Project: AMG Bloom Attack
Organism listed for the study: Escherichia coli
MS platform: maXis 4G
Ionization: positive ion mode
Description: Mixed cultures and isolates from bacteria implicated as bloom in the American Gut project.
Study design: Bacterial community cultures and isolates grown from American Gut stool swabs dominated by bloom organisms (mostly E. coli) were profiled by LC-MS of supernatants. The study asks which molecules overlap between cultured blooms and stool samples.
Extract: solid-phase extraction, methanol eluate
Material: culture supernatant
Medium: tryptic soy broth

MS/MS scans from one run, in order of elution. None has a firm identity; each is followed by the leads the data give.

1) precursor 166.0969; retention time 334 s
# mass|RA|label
84.960|0.603|
108.075|0.090|
117.044|0.109|C7H5N2+
120.077|0.075|
124.086|1.000|C6H10N3+
125.985|0.082|
126.066|0.067|C5H8N3O+
137.093|0.090|
143.997|0.079|
148.084|0.041|
148.959|0.071|
166.095|0.925|precursor
Interpretation: Ion C8H12N3O+, likely [M+H]+ of C8H11N3O; structure open.

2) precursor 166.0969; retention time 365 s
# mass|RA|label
83.053|0.089|
84.046|0.093|C4H6NO+
119.957|0.076|
120.973|0.118|
124.086|0.937|C6H10N3+
126.968|0.114|
135.920|0.051|
143.980|0.143|
162.009|0.198|
166.095|1.000|precursor
Interpretation: Ion C8H12N3O+, likely [M+H]+ of C8H11N3O; structure open. This scan alone may not settle the call.

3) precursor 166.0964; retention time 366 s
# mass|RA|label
83.927|0.077|
84.045|0.080|C4H6NO+
84.956|0.084|
107.069|0.074|
124.086|1.000|C6H10N3+
125.025|0.064|
125.060|0.077|
125.085|0.137|
137.037|0.057|
142.959|0.053|
144.056|0.100|
148.093|0.174|
166.097|0.937|precursor
Interpretation: Ion C8H12N3O+, likely [M+H]+ of C8H11N3O; structure open. This scan alone may not settle the call.

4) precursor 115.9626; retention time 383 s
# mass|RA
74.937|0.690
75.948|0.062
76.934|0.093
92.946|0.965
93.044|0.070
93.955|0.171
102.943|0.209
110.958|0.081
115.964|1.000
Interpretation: Likely inorganic or metal-containing ion. This scan alone may not settle the call.

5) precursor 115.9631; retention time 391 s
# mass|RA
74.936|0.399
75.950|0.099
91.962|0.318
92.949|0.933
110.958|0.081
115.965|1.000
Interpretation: Likely inorganic or metal-containing ion.

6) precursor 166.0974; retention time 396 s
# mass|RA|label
124.087|1.000|C6H10N3+
125.081|0.062|
137.963|0.072|
139.125|0.091|
141.030|0.095|
148.082|0.088|
151.939|0.042|
166.096|0.977|precursor
Interpretation: Ion C8H12N3O+, likely [M+H]+ of C8H11N3O; structure open.
Possible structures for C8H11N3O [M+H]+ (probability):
CC(=O)Nc1ccc(C)c(N)n1 (in silico) 0.07
CC(=O)Nc1cc(C)cc(N)n1 (in silico) 0.04
CC(=O)Nc1nc(N)ccc1C (in silico) 0.03
not listed 0.86

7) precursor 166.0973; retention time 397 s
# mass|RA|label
83.060|0.096|C4H7N2+
95.059|0.089|C5H7N2+
107.045|0.056|
120.080|0.046|
121.080|0.059|
124.086|0.716|C6H10N3+
125.072|0.071|C6H9N2O+
125.982|0.056|
126.076|0.077|
139.101|0.049|
143.997|0.071|
166.097|1.000|precursor
Interpretation: Ion C8H12N3O+, likely [M+H]+ of C8H11N3O; structure open.

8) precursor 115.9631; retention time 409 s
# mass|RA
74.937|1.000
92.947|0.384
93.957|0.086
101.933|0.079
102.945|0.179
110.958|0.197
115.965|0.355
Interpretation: Likely inorganic or metal-containing ion. This scan alone may not settle the call.

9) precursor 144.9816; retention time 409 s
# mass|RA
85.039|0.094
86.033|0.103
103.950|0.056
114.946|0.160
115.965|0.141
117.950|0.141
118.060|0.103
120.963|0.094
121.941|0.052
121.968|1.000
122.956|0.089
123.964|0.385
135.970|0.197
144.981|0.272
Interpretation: Tentative composition C5H2N2NaS+. This scan alone may not settle the call. Some main peaks are unassigned, so the spectrum may be mixed.

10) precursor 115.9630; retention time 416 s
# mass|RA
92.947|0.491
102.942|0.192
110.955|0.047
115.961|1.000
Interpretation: Likely inorganic or metal-containing ion.

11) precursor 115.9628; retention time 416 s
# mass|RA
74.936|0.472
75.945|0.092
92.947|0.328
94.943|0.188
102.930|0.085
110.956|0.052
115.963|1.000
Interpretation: Likely inorganic or metal-containing ion.

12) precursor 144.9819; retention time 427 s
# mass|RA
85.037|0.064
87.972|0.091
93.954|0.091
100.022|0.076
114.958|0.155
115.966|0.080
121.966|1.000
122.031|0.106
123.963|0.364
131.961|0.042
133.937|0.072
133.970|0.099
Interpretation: Likely inorganic or metal-containing ion.

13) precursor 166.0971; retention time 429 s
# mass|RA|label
82.066|0.067|C5H8N+
84.041|0.065|
102.953|0.072|
120.083|0.077|
121.073|0.060|
123.091|0.060|C7H11N2+
124.053|0.034|
124.086|0.849|C6H10N3+
125.081|0.046|
125.996|0.058|
148.086|0.046|C8H10N3+
149.089|0.062|
150.065|0.067|C7H8N3O+
166.099|1.000|precursor
Interpretation: Ion C8H12N3O+, likely [M+H]+ of C8H11N3O; structure open.
Possible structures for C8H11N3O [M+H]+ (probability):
CC(=O)Nc1nc(N)ccc1C (in silico) 0.04
CC(=O)Nc1ccc(C)c(N)n1 (in silico) 0.03
CC(=O)Nc1cc(C)cc(N)n1 (in silico) 0.03
not listed 0.90

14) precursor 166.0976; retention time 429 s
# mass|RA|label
84.051|0.058|
102.970|0.063|
107.064|0.056|
115.962|0.030|
124.087|1.000|C6H10N3+
125.071|0.145|C6H9N2O+
125.092|0.072|
126.078|0.068|
137.038|0.077|
137.068|0.040|
138.064|0.037|
149.087|0.054|
166.097|0.506|precursor
Interpretation: Ion C8H12N3O+, likely [M+H]+ of C8H11N3O; structure open. Class: Organonitrogen compounds. This scan alone may not settle the call.

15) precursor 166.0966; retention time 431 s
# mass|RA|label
83.063|0.071|
84.041|0.074|
95.084|0.094|C7H11+
102.970|0.054|
115.962|0.080|
120.076|0.060|
124.067|0.134|
124.086|1.000|C6H10N3+
125.085|0.171|
143.968|0.043|
149.969|0.083|
151.051|0.054|
166.098|0.829|precursor
Interpretation: Ion C8H12N3O+, likely [M+H]+ of C8H11N3O; structure open. This scan alone may not settle the call.
Possible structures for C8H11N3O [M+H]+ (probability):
N-(2,5-dimethylpyrimidin-4-yl)acetamide, CC(=O)Nc1nc(C)ncc1C (in silico) 0.07
CC(=O)Nc1cnc(C)nc1C (in silico) 0.03
CC(=O)Nc1nc(C)cnc1C (in silico) 0.03
not listed 0.87
